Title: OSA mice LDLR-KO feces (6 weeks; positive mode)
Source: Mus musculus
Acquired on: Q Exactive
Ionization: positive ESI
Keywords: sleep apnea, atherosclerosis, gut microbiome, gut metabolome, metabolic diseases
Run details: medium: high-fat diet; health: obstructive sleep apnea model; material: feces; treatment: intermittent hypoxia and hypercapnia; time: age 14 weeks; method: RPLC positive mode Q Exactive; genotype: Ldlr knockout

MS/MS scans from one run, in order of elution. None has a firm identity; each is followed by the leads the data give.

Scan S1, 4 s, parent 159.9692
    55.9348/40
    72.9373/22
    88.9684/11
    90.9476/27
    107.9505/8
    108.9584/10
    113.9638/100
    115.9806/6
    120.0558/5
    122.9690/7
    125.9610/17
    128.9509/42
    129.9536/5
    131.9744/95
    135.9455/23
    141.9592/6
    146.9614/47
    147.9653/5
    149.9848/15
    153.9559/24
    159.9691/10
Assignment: Likely inorganic or metal-containing ion. (p = 0.80)

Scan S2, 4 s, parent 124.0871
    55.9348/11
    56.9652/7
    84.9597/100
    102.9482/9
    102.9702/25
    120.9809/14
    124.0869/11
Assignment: Ion formula probably C6H10N3+. Another ion of the same compound would help confirm this. Some main peaks are unassigned, so the spectrum may be mixed.

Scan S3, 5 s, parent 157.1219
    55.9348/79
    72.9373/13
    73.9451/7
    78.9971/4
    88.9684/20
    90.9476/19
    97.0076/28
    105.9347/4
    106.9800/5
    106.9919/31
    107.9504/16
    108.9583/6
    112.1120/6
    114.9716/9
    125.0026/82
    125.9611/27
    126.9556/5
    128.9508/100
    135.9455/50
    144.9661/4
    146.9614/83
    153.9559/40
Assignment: Likely formula C9H16O2 ([M+H]+, ion C9H17O2+). Some main peaks are unassigned, so the spectrum may be mixed.

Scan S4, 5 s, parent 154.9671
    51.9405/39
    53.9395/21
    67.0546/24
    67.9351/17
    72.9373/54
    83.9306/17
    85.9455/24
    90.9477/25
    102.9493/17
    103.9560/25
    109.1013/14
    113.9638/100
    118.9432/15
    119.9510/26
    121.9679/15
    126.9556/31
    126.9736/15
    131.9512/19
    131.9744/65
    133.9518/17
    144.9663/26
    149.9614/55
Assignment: Likely inorganic or metal-containing ion. (p = 0.80)

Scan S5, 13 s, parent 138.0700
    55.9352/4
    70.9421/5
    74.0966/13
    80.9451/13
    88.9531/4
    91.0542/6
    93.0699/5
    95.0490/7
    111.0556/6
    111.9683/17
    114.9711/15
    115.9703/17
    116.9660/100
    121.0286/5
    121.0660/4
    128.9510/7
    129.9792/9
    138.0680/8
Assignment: By mass alone: 74.0966 C4H12N+. No formula scored well. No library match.

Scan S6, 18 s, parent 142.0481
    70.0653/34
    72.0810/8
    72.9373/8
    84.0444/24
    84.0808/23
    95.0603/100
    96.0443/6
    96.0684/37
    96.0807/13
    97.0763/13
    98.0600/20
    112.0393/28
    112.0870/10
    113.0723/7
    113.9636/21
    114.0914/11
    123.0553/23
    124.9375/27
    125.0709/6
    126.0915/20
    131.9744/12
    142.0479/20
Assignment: Ion formula probably C4H9NNaO3+. This spectrum alone may not be enough to confirm it.

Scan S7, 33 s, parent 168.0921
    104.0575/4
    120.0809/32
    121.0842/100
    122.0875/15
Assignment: Ion formula probably C9H12NO2+. What was isolated is the M+2 isotope of that ion.

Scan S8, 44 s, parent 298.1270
    70.0654/23 C4H8N+
    86.0964/14 C5H12N+
    91.0541/7 C7H7+
    116.0706/7 C5H10NO2+
    120.0808/24 C8H10N+
    131.0580/11
    132.0809/11 C9H10N+
    136.0620/100
    144.0807/7 C10H10N+
    156.0806/6 C11H10N+
    166.0861/6 C9H12NO2+
    183.1494/9
    187.1079/21
    198.0916/7 C13H12NO+
    216.1018/9 C13H14NO2+
    234.1122/55 C13H16NO3+
    235.1157/10
    252.1230/7 C13H18NO4+
    262.1068/36 C14H16NO4+
    263.1103/8
    280.1172/61 C14H18NO5+
    281.1206/13
Assignment: Likely formula C14H19NO6 ([M+H]+, ion C14H20NO6+). A better scan would help confirm this. (p = 0.87).
Chance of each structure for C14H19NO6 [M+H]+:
14% O=C(O)C(Cc1ccccc1)NCC(=O)C(O)C(O)CO
11% O=C(O)C(Cc1ccccc1)NCC1(O)OCC(O)C1O
75% something else

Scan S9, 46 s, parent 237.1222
    70.0654/10 C4H8N+
    72.0811/28 C4H10N+
    84.0446/5 C4H6NO+
    84.0809/9 C5H10N+
    86.0965/10 C5H12N+
    107.0491/7 C7H7O+
    120.0810/100 C8H10N+
    121.0843/11
    129.1024/9 C6H13N2O+
    130.0502/4 C5H8NO3+
    136.0760/5 C8H10NO+
    192.1050/10
    202.0713/7
    220.0815/5
    220.1335/16
Assignment: Likely formula C12H16N2O3 ([M+H]+, ion C12H17N2O3+). (p = 0.89)

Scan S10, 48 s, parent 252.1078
    60.0448/70 C2H6NO+
    70.0654/36 C4H8N+
    72.0811/57 C4H10N+
    84.0445/23 C4H6NO+
    84.0809/62 C5H10N+
    86.0965/60 C5H12N+
    90.0550/19 C3H8NO2+
    102.0551/25 C4H8NO2+
    110.0714/75
    116.0706/17 C5H10NO2+
    120.0810/98 C8H10N+
    129.1024/27
    130.0866/25 C6H12NO2+
    136.0759/25 C8H10NO+
    137.0461/73 C7H7NO2+•
    144.0658/21 C6H10NO3+
    147.1129/19
    166.0863/100
    207.1163/29
    216.0867/55 C9H14NO5+
    234.0969/58 C9H16NO6+
    235.1210/33
Assignment: Likely formula C9H17NO7 ([M+H]+, ion C9H18NO7+). (p = 0.88)

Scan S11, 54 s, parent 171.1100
    55.0548/9 C4H7+
    56.0500/10 C3H6N+
    70.0654/100 C4H8N+
    72.0447/38 C3H6NO+
    72.0810/72 C4H10N+
    74.0604/13 C3H8NO+
    83.0856/9 C6H11+
    84.0453/12 C4H6NO+
    84.0809/44 C5H10N+
    86.0965/50 C5H12N+
    89.0710/58 C3H9N2O+
    116.0707/25 C5H10NO2+
    126.0915/12 C7H12NO+
    128.9511/12
    129.1023/22 C6H13N2O+
    130.0865/19 C6H12NO2+
    130.9666/10
    143.1181/22 C7H15N2O+
    146.9619/10
    147.1130/17
    148.9771/28
    150.0144/10
Assignment: Likely formula C8H14N2O2 ([M+H]+, ion C8H15N2O2+). (p = 0.86)

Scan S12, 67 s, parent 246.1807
    56.0500/7 C3H6N+
    70.0654/11 C4H8N+
    72.0811/13 C4H10N+
    84.0809/100 C5H10N+
    85.0842/6
    86.0965/79 C5H12N+
    87.0554/6 C3H7N2O+
    101.1074/6 C5H13N2+
    104.0529/11
    116.0707/22 C5H10NO2+
    129.1024/28 C6H13N2O+
    130.0865/11 C6H12NO2+
    132.1021/13 C6H14NO2+
    134.0814/21 C5H12NO3+
    147.1129/19 C6H15N2O2+
    182.0638/18
    188.0706/6
    210.0588/11
    228.0689/32
    229.1546/16 C11H21N2O3+
    230.1033/7
    246.1809/24 C11H24N3O3+ precursor
Assignment: Tentatively Lysylvaline, CC(C)C(NC(=O)C(N)CCCCN)C(=O)O or a related isomer (C11H23N3O3, [M+H]+). Class: Carboxylic acids and derivatives. (p = 0.65).
Chance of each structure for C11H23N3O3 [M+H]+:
24% Lysylvaline, CC(C)C(NC(=O)C(N)CCCCN)C(=O)O
76% something else

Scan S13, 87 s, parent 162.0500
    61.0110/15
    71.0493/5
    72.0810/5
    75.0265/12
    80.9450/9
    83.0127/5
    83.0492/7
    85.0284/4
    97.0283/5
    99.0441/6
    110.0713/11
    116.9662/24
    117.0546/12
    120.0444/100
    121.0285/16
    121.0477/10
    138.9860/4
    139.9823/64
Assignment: No formula scored well. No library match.

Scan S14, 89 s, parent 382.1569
    60.0447/16 C2H6NO+
    70.0653/34 C4H8N+
    72.0810/50 C4H10N+
    74.0602/65 C3H8NO+
    84.0444/24 C4H6NO+
    86.0964/43 C5H12N+
    101.0710/18 C4H9N2O+
    102.0549/18 C4H8NO2+
    110.0713/61 C5H8N3+
    120.0808/82 C8H10N+
    126.0550/25 C6H8NO2+
    129.0658/38 C5H9N2O2+
    136.0758/42 C8H10NO+
    154.0499/20 C7H8NO3+
    166.0862/60 C9H12NO2+
    171.0763/67 C7H11N2O3+
    173.1283/29 C8H17N2O2+
    189.0871/93 C7H13N2O4+
    201.1237/24 C9H17N2O3+
    217.0817/100 C8H13N2O5+
    223.1551/20 C13H21NO2+•
    237.1230/17 C12H17N2O3+
Assignment: Tentatively Asp-Thr-Phe, CC(O)C(NC(=O)C(N)CC(=O)O)C(=O)NC(Cc1ccccc1)C(=O)O or a related isomer (C17H23N3O7, [M+H]+). Class: Polypeptides. (p = 0.52).
Chance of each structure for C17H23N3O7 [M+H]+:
13% Thr-Asp-Phe, CC(O)C(N)C(=O)NC(CC(=O)O)C(=O)NC(Cc1ccccc1)C(=O)O
5% Asp-Thr-Phe, CC(O)C(NC(=O)C(N)CC(=O)O)C(=O)NC(Cc1ccccc1)C(=O)O
82% something else

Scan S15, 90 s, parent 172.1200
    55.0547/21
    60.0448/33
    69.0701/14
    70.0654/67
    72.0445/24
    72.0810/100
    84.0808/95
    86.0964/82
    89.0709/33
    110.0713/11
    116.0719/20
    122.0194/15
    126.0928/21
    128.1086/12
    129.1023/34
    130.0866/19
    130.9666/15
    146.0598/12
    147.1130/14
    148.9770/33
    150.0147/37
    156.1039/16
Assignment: By mass alone: 116.0719 C5H10NO2+, 89.0709 C3H9N2O+. No formula scored well. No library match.

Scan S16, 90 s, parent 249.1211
    56.0500/12 C3H6N+
    69.0703/12 C5H9+
    70.0654/50 C4H8N+
    72.0810/47 C4H10N+
    74.0603/15 C3H8NO+
    84.0444/20 C4H6NO+
    84.0809/27 C5H10N+
    86.0964/100 C5H12N+
    91.0540/13 C7H7+
    110.0714/46
    114.0550/24 C5H8NO2+
    120.0809/16 C8H10N+
    129.1024/15 C6H13N2O+
    136.0761/12 C8H10NO+
    144.0806/15 C10H10N+
    156.0766/31
    158.0965/26 C11H12N+
    172.0757/17 C11H10NO+
    214.0897/17
    231.1136/13 C13H15N2O2+
    232.1000/43
    233.1004/11
Assignment: Likely formula C13H16N2O3 ([M+H]+, ion C13H17N2O3+). (p = 0.76)

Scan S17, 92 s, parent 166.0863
    67.0545/12 C5H7+
    84.0809/8 C5H10N+
    84.9597/27
    95.0491/6 C6H7O+
    97.0648/5 C6H9O+
    102.9702/7
    120.0809/100 C8H10N+
    121.0662/5
    121.0855/11
    138.0551/28 C7H8NO2+
    139.0756/9 C8H11O2+
    142.9671/10
    149.0237/4
    149.0728/5
    166.0858/5 C9H12NO2+ precursor
Assignment: [M+H]+ of C9H11NO2; best candidate, uncertain: Phenylalanine, NC(Cc1ccccc1)C(=O)O. (p = 0.70).
Chance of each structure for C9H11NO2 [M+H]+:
70% Phenylalanine, NC(Cc1ccccc1)C(=O)O
4% 2-amino-2-cyclohepta-2,4,6-trien-1-ylacetic acid, NC(C(=O)O)C1C=CC=CC=C1
26% something else

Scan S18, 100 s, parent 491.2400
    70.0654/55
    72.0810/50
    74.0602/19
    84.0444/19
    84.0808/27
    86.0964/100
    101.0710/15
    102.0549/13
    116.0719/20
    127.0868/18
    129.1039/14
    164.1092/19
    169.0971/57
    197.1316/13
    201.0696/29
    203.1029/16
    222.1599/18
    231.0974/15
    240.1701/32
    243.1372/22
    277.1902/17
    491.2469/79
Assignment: By mass alone: 102.0549 C4H8NO2+, 101.0710 C4H9N2O+, 86.0964 C5H12N+, 84.0808 C5H10N+, 84.0444 C4H6NO+, 74.0602 C3H8NO+, 72.0810 C4H10N+, 70.0654 C4H8N+. Often a marker: 86.0964 (leucine or isoleucine immonium), 84.0808 (lysine or pipecolate immonium), 84.0444 (glutamate or glutamine fragment); isomers are possible. No formula scored well. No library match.

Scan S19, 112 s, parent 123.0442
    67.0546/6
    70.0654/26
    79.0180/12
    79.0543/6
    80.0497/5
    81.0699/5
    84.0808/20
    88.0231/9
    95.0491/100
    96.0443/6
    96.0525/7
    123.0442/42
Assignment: Losses from the precursor: CO to 95.0491. By mass alone: 79.0543 C6H7+, 79.0180 C5H3O+, 67.0546 C5H7+. No formula scored well. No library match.

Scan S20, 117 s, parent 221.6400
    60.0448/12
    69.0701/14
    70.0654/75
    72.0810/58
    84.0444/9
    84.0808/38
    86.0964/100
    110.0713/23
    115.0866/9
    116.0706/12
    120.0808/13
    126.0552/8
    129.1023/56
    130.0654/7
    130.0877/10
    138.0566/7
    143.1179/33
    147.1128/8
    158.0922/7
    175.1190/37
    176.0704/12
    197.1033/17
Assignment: No formula scored well. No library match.

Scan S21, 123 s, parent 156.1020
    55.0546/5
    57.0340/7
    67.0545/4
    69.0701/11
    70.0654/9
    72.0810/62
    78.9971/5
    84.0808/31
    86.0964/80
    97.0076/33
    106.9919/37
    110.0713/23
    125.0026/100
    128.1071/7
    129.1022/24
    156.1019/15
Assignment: Ion formula C8H14NO2+; adduct and structure open.

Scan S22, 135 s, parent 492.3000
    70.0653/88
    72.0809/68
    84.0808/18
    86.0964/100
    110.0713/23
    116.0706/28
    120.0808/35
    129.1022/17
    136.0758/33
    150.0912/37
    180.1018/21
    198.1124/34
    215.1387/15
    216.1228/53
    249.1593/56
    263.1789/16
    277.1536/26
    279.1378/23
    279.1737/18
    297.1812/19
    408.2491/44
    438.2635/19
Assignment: By mass alone: 120.0808 C8H10N+, 116.0706 C5H10NO2+, 86.0964 C5H12N+, 84.0808 C5H10N+, 72.0809 C4H10N+, 70.0653 C4H8N+. Often a marker: 120.0808 (phenylalanine immonium), 86.0964 (leucine or isoleucine immonium), 84.0808 (lysine or pipecolate immonium); isomers are possible. No formula scored well. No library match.
